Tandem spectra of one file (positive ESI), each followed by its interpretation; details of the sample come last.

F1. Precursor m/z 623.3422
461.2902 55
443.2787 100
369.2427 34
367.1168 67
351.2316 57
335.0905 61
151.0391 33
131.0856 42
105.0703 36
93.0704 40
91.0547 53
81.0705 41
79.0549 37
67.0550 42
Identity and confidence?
Best ion formula, uncertain: C33H51O11+. Collision energy 27.5.
Annotated peaks: 461.2902 = C27H41O6+ | 443.2787 = C27H39O5+ | 369.2427 = C24H33O3+ | 351.2316 = C24H31O2+ | 335.0905 = C20H15O5+ | 151.0391 = C8H7O3+ | 131.0856 = C10H11+ | 105.0703 = C8H9+ | 93.0704 = C7H9+ | 91.0547 = C7H7+ | 81.0705 = C6H9+ | 79.0549 = C6H7+ | 67.0550 = C5H7+

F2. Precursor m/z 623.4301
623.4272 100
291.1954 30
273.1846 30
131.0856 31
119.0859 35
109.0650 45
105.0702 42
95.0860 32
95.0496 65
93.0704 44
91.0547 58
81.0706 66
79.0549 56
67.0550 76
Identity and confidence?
By mass alone: 131.0856 C10H11+, 119.0859 C9H11+, 109.0650 C7H9O+, 105.0702 C8H9+, 95.0860 C7H11+, 95.0496 C6H7O+, 93.0704 C7H9+, 91.0547 C7H7+, 81.0706 C6H9+, 79.0549 C6H7+. Commonly read as 91.0547 (benzyl or tropylium), though other structures fit. Collision energy 27.5.

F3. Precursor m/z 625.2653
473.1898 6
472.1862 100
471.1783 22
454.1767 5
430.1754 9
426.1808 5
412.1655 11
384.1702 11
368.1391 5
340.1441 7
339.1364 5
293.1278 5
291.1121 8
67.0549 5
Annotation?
Best ion formula, uncertain: C35H37N4O7+. Collision energy 27.5.
Annotated peaks: 472.1862 = C27H26N3O5+ | 471.1783 = C27H25N3O5+• | 454.1767 = C27H24N3O4+ | 430.1754 = C25H24N3O4+ | 426.1808 = C26H24N3O3+ | 412.1655 = C25H22N3O3+ | 384.1702 = C24H22N3O2+ | 368.1391 = C23H18N3O2+ | 340.1441 = C22H18N3O+ | 293.1278 = C18H17N2O2+ | 291.1121 = C18H15N2O2+ | 67.0549 = C5H7+

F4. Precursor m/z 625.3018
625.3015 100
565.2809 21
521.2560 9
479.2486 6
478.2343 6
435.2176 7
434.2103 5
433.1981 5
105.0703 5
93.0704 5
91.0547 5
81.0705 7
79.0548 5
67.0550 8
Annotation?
Mass differences fit C2H4O2 to 565.2809. By mass alone: 105.0703 C8H9+, 93.0704 C7H9+, 91.0547 C7H7+, 81.0705 C6H9+, 79.0548 C6H7+. Commonly read as 91.0547 (benzyl or tropylium), though other structures fit. Collision energy 27.5.

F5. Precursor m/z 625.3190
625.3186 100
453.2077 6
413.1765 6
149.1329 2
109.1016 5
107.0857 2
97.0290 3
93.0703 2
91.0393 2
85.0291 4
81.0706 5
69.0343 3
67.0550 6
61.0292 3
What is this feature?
Best ion formula, uncertain: C30H50NaO12+. Collision energy 27.5.
Annotated peaks: 625.3186 = precursor | 149.1329 = C11H17+ | 109.1016 = C8H13+ | 107.0857 = C8H11+ | 97.0290 = C5H5O2+ | 93.0703 = C7H9+ | 91.0393 = C3H7O3+ | 85.0291 = C4H5O2+ | 81.0706 = C6H9+ | 69.0343 = C4H5O+ | 67.0550 = C5H7+ | 61.0292 = C2H5O2+

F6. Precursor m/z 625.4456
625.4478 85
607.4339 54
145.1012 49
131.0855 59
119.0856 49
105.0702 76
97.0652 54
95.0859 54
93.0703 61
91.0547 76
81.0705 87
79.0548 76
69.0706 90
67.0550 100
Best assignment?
Best ion formula, uncertain: C39H61O6+. Collision energy 27.5.
Annotated peaks: 625.4478 = precursor | 145.1012 = C11H13+ | 131.0855 = C10H11+ | 119.0856 = C9H11+ | 105.0702 = C8H9+ | 97.0652 = C6H9O+ | 95.0859 = C7H11+ | 93.0703 = C7H9+ | 91.0547 = C7H7+ | 81.0705 = C6H9+ | 79.0548 = C6H7+ | 69.0706 = C5H9+ | 67.0550 = C5H7+

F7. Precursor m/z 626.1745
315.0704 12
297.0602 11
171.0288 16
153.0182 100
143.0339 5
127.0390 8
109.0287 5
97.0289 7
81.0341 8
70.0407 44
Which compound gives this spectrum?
By mass alone: 127.0390 C6H7O3+, 109.0287 C6H5O2+, 97.0289 C5H5O2+, 81.0341 C5H5O+. Collision energy 27.5.

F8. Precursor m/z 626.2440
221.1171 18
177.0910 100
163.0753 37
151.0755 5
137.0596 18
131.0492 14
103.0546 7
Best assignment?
Ion C29H40NO14+, likely [M+NH4]+ of C29H36O14; structure open. Collision energy 27.5.
Annotated peaks: 221.1171 = C13H17O3+ | 177.0910 = C11H13O2+ | 163.0753 = C10H11O2+ | 151.0755 = C9H11O2+ | 137.0596 = C8H9O2+ | 131.0492 = C9H7O+ | 103.0546 = C8H7+
Ranked candidates for C29H36O14 [M+NH4]+: COc1cc(C2Oc3c(OC)cc(CCCO)cc3C2COC2OC(COC(=O)CC(=O)O)C(O)C(O)C2O)ccc1O (in silico), p=0.19 | something else, p=0.81

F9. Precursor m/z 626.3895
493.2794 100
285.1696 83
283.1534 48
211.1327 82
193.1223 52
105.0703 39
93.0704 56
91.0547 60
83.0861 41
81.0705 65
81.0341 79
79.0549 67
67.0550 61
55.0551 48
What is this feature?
Ion C33H56NO10+, likely [M+NH4]+ of C33H52O10; structure open. Collision energy 27.5.
Annotated peaks: 493.2794 = C27H41O8+ | 285.1696 = C15H25O5+ | 283.1534 = C15H23O5+ | 211.1327 = C12H19O3+ | 193.1223 = C12H17O2+ | 105.0703 = C8H9+ | 93.0704 = C7H9+ | 91.0547 = C7H7+ | 83.0861 = C6H11+ | 81.0705 = C6H9+ | 81.0341 = C5H5O+ | 79.0549 = C6H7+ | 67.0550 = C5H7+ | 55.0551 = C4H7+

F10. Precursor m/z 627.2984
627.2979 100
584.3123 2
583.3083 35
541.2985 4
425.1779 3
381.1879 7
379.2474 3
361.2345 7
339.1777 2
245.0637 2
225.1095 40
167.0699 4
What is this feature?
Best ion formula, uncertain: C29H48NaO13+. Collision energy 27.5.
Annotated peaks: 627.2979 = precursor | 583.3083 = C28H48NaO11+ (CO2 lost) | 541.2985 = C26H46NaO10+ (C3H2O3 lost) | 425.1779 = C19H30NaO9+ | 381.1879 = C18H30NaO7+ | 361.2345 = C20H34NaO4+ | 339.1777 = C16H28NaO6+ | 245.0637 = C8H14NaO7+ | 225.1095 = C10H18NaO4+ | 167.0699 = C9H11O3+

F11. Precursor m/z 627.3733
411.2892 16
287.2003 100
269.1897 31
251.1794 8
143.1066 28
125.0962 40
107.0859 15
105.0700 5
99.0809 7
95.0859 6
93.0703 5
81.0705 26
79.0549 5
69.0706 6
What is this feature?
Ion C33H55O11+, likely [M+H]+ of C33H54O11; structure open. Class: Steroids and steroid derivatives. Collision energy 27.5.
Annotated peaks: 287.2003 = C19H27O2+ | 269.1897 = C19H25O+ | 251.1794 = C19H23+ | 143.1066 = C8H15O2+ | 125.0962 = C8H13O+ | 107.0859 = C8H11+ | 105.0700 = C8H9+ | 99.0809 = C6H11O+ | 95.0859 = C7H11+ | 93.0703 = C7H9+ | 81.0705 = C6H9+ | 79.0549 = C6H7+ | 69.0706 = C5H9+

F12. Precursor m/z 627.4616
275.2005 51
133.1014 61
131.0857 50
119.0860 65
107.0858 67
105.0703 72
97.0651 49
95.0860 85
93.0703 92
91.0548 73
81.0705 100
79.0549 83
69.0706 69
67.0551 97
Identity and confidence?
Best ion formula, uncertain: C39H63O6+. Collision energy 27.5.
Annotated peaks: 275.2005 = C18H27O2+ | 133.1014 = C10H13+ | 131.0857 = C10H11+ | 119.0860 = C9H11+ | 107.0858 = C8H11+ | 105.0703 = C8H9+ | 97.0651 = C6H9O+ | 95.0860 = C7H11+ | 93.0703 = C7H9+ | 91.0548 = C7H7+ | 81.0705 = C6H9+ | 79.0549 = C6H7+ | 69.0706 = C5H9+ | 67.0551 = C5H7+

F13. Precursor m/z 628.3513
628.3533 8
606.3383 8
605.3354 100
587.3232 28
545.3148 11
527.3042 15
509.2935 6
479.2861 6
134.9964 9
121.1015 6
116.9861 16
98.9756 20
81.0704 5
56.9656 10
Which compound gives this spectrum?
By mass alone: 121.1015 C9H13+, 81.0704 C6H9+. Collision energy 27.5.

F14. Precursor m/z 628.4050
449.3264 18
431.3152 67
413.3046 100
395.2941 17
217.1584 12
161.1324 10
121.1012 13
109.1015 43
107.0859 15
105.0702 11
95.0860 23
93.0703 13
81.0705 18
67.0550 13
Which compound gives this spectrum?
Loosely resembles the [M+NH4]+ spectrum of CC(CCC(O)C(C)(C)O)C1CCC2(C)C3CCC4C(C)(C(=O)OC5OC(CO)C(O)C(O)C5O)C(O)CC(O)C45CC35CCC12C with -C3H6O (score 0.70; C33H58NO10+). By mass alone: 161.1324 C12H17+, 121.1012 C9H13+, 109.1015 C8H13+, 107.0859 C8H11+, 105.0702 C8H9+, 95.0860 C7H11+, 93.0703 C7H9+, 81.0705 C6H9+. Collision energy 27.5.

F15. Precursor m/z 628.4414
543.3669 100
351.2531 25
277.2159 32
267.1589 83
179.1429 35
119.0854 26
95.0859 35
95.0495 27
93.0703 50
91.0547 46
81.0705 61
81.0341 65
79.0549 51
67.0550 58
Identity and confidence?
Best ion formula, uncertain: C34H62NO9+. Collision energy 27.5.
Annotated peaks: 543.3669 = C33H51O6+ (CH11NO3 lost) | 351.2531 = C21H35O4+ | 277.2159 = C18H29O2+ | 267.1589 = C15H23O4+ | 179.1429 = C12H19O+ | 119.0854 = C9H11+ | 95.0859 = C7H11+ | 95.0495 = C6H7O+ | 93.0703 = C7H9+ | 91.0547 = C7H7+ | 81.0705 = C6H9+ | 81.0341 = C5H5O+ | 79.0549 = C6H7+ | 67.0550 = C5H7+

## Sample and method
Source given for the study: Stachyurus yunnanensis
Instrument: Q Exactive
Study: Reference metabolome of Stachyurus yunnanensis, several tissues, redundant spectra removed
